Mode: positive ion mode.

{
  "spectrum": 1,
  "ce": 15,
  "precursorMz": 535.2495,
  "ions": [[145.1019, 34, "C11H13+"], [199.0214, 72, "C6H8NaO6+"], [222.0906, 47], [269.0924, 44], [288.0708, 41], [314.1429, 39], [359.1064, 65], [359.2216, 80], [361.2338, 100, "C20H34NaO4+"], [455.1542, 36]]
}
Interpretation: Ion formula probably C26H40NaO10+. This scan alone may not settle the call. Retention time: 6.3 min.

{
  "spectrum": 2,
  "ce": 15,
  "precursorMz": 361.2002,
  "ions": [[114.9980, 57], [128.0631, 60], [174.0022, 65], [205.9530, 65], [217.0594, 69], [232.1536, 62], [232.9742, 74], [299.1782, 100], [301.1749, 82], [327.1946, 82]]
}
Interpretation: Ion formula probably C21H29O5+. This scan alone may not settle the call. Some main peaks are unassigned, so the spectrum may be mixed. Retention time: 6.4 min.

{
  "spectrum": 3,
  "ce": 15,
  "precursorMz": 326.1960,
  "ions": [[123.1158, 4], [165.0918, 100, "C10H13O2+"], [166.0959, 11], [183.1023, 74, "C10H15O3+"], [184.1056, 7], [209.8727, 9], [209.8775, 5], [245.2805, 4], [267.1220, 5, "C14H19O5+ loss of C3H9N"], [326.1942, 11, "C17H28NO5+ precursor"]]
}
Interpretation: Ion formula probably C17H28NO5+. Retention time: 6.4 min.

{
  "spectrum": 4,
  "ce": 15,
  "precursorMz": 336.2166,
  "ions": [[105.0695, 99, "C8H9+"], [133.1042, 22], [143.0866, 34, "C11H11+"], [144.1028, 71, "C7H14NO2+"], [145.1053, 27], [168.0899, 30], [175.1120, 54, "C12H15O+"], [207.1079, 22], [277.1425, 22, "C16H21O4+ loss of C3H9N"], [336.2190, 100, "C19H30NO4+ precursor"]]
}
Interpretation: Ion formula probably C19H30NO4+. Retention time: 6.4 min.

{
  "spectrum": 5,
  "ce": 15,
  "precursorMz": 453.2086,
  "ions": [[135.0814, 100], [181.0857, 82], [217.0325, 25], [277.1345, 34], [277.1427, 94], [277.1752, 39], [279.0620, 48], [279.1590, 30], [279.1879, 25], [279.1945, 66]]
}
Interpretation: Precursor loses C6H8O6 to 277.1752. By mass alone: 135.0814 C9H11O+. No confident formula. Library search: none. Retention time: 6.4 min.

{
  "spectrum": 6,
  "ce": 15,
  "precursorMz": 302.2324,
  "ions": [[123.1162, 12, "C9H15+"], [129.0712, 5, "C10H9+"], [129.0769, 3], [141.1275, 4, "C9H17O+"], [144.1022, 53, "C7H14NO2+"], [145.1069, 3], [159.1366, 2], [243.1597, 36, "C13H23O4+ loss of C3H9N"], [244.1605, 6], [302.2329, 100, "C16H32NO4+ precursor"]]
}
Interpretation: Likely the lipid CAR 9:0 (C16H31NO4, [M+H]+). Retention time: 6.4 min.

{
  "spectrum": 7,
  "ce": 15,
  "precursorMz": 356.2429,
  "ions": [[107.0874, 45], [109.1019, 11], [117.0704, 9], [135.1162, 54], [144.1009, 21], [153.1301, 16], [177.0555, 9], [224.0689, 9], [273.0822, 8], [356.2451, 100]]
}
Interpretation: Ion formula probably C19H34NO5+. Retention time: 6.5 min.

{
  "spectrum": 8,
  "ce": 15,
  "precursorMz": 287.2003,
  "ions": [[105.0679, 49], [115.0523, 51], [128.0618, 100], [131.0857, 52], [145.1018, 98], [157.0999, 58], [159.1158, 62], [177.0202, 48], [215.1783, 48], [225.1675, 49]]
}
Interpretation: Ion formula probably C19H27O2+. Some main peaks are unassigned, so the spectrum may be mixed. Retention time: 6.5 min.

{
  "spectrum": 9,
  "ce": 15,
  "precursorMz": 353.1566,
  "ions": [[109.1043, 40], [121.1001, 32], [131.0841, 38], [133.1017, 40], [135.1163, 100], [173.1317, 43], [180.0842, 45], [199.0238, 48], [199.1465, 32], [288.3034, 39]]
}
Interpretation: By mass alone: 133.1017 C10H13+. No confident formula. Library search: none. Retention time: 6.5 min.

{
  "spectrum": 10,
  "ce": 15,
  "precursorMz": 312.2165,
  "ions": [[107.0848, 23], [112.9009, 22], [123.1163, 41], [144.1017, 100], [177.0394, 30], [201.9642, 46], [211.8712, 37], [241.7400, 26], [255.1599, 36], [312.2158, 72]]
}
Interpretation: Ion formula probably C17H30NO4+. Some main peaks are unassigned, so the spectrum may be mixed. Retention time: 6.5 min.

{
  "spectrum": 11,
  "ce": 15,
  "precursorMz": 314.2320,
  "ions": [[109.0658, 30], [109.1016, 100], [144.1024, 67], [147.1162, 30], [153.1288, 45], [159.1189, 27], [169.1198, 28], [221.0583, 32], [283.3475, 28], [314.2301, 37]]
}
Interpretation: Ion formula probably C17H32NO4+. Some main peaks are unassigned, so the spectrum may be mixed. Retention time: 6.5 min.

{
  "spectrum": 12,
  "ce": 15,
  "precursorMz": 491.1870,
  "ions": [[141.0696, 5, "C11H9+"], [169.0643, 6, "C12H9O+"], [211.1515, 3], [229.0823, 3], [315.1566, 100, "C17H24NaO4+"], [316.1575, 7], [316.1649, 9], [317.1670, 7], [400.2975, 3], [491.1881, 53, "C23H32NaO10+ precursor"]]
}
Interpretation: Likely formula C23H32O10 ([M+Na]+, ion C23H32NaO10+). Retention time: 6.5 min.

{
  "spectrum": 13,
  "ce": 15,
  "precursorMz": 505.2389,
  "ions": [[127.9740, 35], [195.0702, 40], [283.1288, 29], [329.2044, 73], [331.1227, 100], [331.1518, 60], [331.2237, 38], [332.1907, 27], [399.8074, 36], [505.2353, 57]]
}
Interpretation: Ion formula probably C25H38NaO9+. This scan alone may not settle the call. Retention time: 6.6 min.

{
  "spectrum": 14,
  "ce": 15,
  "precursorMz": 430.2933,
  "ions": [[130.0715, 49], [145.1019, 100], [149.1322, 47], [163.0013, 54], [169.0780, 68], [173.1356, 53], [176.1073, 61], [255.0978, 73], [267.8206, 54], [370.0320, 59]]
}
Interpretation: Ion formula probably C26H40NO4+. This scan alone may not settle the call. Some main peaks are unassigned, so the spectrum may be mixed. Retention time: 6.6 min.

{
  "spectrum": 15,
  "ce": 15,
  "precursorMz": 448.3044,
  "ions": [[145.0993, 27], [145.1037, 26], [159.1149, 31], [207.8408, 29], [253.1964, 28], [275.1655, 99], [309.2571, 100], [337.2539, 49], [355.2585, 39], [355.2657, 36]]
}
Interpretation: Ion formula probably C26H42NO5+. Some main peaks are unassigned, so the spectrum may be mixed. Retention time: 6.6 min.

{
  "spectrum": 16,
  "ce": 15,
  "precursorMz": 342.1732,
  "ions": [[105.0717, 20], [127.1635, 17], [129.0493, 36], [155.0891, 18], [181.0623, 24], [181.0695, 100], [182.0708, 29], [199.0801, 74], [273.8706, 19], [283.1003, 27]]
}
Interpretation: Ion formula probably C17H28NO4S+. This scan alone may not settle the call. Retention time: 6.7 min.

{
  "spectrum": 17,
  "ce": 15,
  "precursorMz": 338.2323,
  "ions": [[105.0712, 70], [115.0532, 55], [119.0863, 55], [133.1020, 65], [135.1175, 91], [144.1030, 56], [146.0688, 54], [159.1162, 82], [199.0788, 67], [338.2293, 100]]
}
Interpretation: Formula candidates: C19H32NO4+ 0.71. Under C19H32NO4+: fragments: 159.1162 C12H15+, 135.1175 C10H15+, 133.1020 C10H13+, 119.0863 C9H11+, 115.0532 C9H7+, 105.0712 C8H9+. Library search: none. Retention time: 6.7 min.

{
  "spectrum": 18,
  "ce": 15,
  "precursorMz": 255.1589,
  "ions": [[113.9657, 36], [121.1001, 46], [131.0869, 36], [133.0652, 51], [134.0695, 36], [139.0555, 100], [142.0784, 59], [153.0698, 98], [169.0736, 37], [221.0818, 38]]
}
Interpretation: Ion formula probably C14H23O4+. Some main peaks are unassigned, so the spectrum may be mixed. Retention time: 6.7 min.

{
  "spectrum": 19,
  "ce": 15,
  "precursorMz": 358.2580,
  "ions": [[129.0772, 3], [137.1320, 21, "C10H17+"], [144.1028, 19, "C7H14NO2+"], [150.0585, 3], [155.1444, 15, "C10H19O+"], [162.1107, 3], [172.1292, 2], [197.0609, 3], [250.1020, 2], [358.2588, 100, "C19H36NO5+ precursor"]]
}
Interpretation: Ion formula probably C19H36NO5+. Retention time: 6.7 min.

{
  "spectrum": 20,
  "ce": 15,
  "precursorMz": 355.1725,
  "ions": [[105.0694, 100, "C8H9+"], [119.0860, 45, "C9H11+"], [131.0846, 51], [133.1015, 42, "C10H13+"], [135.1179, 78, "C10H15+"], [147.1170, 63, "C11H15+"], [159.1162, 42, "C12H15+"], [161.1331, 90, "C12H17+"], [199.0236, 65], [355.1678, 50]]
}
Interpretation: Likely formula C16H28O7 ([M+Na]+, ion C16H28NaO7+). This scan alone may not settle the call. Retention time: 6.8 min.
Ranked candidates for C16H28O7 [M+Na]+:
- CC1CCC(C(C)C)C(OC2OC(C(=O)O)C(O)C(O)C2O)C1: 23%
- not listed: 77%

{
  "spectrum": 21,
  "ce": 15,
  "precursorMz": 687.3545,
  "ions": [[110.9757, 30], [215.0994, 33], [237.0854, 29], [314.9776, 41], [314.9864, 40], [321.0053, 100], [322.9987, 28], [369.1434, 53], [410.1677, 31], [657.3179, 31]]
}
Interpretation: Ion formula probably C32H56NaO14+. This scan alone may not settle the call. Retention time: 6.8 min.

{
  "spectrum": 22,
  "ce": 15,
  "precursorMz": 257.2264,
  "ions": [[105.0690, 52, "C8H9+"], [117.0710, 24, "C9H9+"], [119.0853, 44, "C9H11+"], [121.1002, 21, "C9H13+"], [133.1002, 19, "C10H13+"], [147.1177, 100, "C11H15+"], [149.1340, 28, "C11H17+"], [161.1330, 80, "C12H17+ loss of C7H12"], [175.1458, 29], [257.2262, 75, "C19H29+ precursor"]]
}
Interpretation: Ion formula probably C19H29+. Retention time: 6.9 min.
Ranked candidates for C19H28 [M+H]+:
- CC12CCCCC1=CCC1C2=CCC2(C)CCCC12: 14%
- CC12CCCC=C1CCC1C2=CCC2(C)CCCC12: 11%
- CC12CCCC1C1=CC=C3CCCCC3(C)C1CC2: 7%
- CC12C=CCC1C1CCC3CC=CCC3(C)C1CC2: 7%
- not listed: 61%

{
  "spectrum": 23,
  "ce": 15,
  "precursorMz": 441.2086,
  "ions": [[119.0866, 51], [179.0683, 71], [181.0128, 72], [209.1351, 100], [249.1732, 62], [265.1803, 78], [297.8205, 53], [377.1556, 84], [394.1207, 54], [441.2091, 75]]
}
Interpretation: Ion formula C20H34NaO9+; adduct and structure open. This scan alone may not settle the call. Retention time: 6.9 min.

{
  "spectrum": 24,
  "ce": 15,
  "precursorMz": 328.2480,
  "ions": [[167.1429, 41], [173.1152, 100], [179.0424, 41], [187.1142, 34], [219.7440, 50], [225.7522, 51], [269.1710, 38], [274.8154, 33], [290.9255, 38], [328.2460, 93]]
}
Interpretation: Ion formula C18H34NO4+; adduct and structure open. This scan alone may not settle the call. Some main peaks are unassigned, so the spectrum may be mixed. Retention time: 6.9 min.

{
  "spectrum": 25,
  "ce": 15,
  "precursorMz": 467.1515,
  "ions": [[199.0223, 1], [273.1088, 2], [274.1130, 2], [291.1202, 100, "C14H20NaO5+"], [292.1227, 16], [293.1268, 4], [293.2075, 3], [332.2906, 1], [463.1734, 1], [467.1521, 4, "C20H28NaO11+ precursor"]]
}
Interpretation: Ion formula probably C20H28NaO11+. Retention time: 6.9 min.

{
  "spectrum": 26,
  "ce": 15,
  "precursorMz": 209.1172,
  "ions": [[105.0277, 14], [121.0281, 17, "C7H5O2+ loss of C5H12O"], [135.0439, 100, "C8H7O2+ loss of C4H10O"], [139.0402, 29, "C7H7O3+ loss of C5H10"], [140.0429, 14], [153.0524, 13], [169.0983, 11], [194.1022, 13], [209.1136, 18], [209.1188, 33, "C12H17O3+ precursor"]]
}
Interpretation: Ion formula probably C12H17O3+. Retention time: 6.9 min.
Ranked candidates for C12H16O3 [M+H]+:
- n-butyl 4-(hydroxymethyl)benzoate, CCCCOC(=O)c1ccc(CO)cc1: 15%
- tert-butyl 2-methoxybenzoate, COc1ccccc1C(=O)OC(C)(C)C: 5%
- not listed: 80%

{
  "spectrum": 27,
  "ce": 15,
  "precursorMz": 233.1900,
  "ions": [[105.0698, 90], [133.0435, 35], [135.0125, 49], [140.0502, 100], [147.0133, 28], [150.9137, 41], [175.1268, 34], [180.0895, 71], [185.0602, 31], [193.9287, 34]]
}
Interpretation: By mass alone: 105.0698 C8H9+. No confident formula. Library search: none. Retention time: 7.0 min.

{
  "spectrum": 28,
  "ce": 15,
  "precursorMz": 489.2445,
  "ions": [[119.0879, 11], [163.0025, 15], [199.0211, 63, "C6H8NaO6+"], [199.0254, 24, "C8H7O6+"], [269.1100, 10], [313.1014, 10], [313.2152, 83, "C19H30NaO2+"], [314.2097, 10], [314.2177, 22], [489.2416, 100, "C25H38NaO8+ precursor"]]
}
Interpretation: Ion formula probably C25H38NaO8+. Retention time: 7.0 min.
Ranked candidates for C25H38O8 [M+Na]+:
- Androsterone glucuronide, CC12CCC3C(CCC4CC(OC5OC(C(=O)O)C(O)C(O)C5O)CCC43C)C1CCC2=O: 25%
- not listed: 75%

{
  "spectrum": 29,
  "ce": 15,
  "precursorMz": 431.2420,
  "ions": [[105.0701, 35, "C8H9+"], [119.0849, 31, "C9H11+"], [133.1006, 23, "C10H13+"], [145.1004, 30, "C11H13+"], [147.1195, 23], [159.1172, 52, "C12H15+"], [161.1330, 31, "C12H17+"], [173.1334, 23, "C13H17+"], [255.2111, 100, "C19H27+"], [414.2991, 44]]
}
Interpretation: Ion formula probably C25H35O6+. Retention time: 7.0 min.

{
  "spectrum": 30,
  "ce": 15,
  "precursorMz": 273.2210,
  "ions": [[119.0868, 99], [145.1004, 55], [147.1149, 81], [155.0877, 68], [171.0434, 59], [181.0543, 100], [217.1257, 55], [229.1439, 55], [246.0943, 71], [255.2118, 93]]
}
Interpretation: Ion formula probably C19H29O+. Some main peaks are unassigned, so the spectrum may be mixed. Retention time: 7.0 min.

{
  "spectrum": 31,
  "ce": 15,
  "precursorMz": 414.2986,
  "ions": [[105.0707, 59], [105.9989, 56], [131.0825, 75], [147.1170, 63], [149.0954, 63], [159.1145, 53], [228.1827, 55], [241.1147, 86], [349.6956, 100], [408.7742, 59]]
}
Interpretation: Ion formula C26H40NO3+; adduct and structure open. This scan alone may not settle the call. Some main peaks are unassigned, so the spectrum may be mixed. Retention time: 7.1 min.

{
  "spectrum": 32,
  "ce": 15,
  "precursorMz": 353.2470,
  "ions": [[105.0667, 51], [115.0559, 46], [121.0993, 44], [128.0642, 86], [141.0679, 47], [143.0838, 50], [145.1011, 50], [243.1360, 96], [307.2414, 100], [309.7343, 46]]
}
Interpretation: Ion formula C24H33O2+; adduct and structure open. This scan alone may not settle the call. Some main peaks are unassigned, so the spectrum may be mixed. Retention time: 7.1 min.

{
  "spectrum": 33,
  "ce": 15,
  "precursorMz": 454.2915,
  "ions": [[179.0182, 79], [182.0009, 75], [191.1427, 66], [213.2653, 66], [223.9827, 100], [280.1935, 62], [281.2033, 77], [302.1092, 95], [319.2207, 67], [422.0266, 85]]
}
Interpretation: Ion formula C26H41NNaO4+; adduct and structure open. This ion alone may not settle the call. Some main peaks are unassigned, so the spectrum may be mixed. Retention time: 7.1 min.

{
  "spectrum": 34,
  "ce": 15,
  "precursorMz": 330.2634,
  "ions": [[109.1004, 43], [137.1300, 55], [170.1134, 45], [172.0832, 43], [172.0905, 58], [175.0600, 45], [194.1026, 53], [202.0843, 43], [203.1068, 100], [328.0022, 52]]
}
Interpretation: Ion formula probably C18H36NO4+. Some main peaks are unassigned, so the spectrum may be mixed. Retention time: 7.1 min.

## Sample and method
Acquired on: Waters SYNAPT G2-S
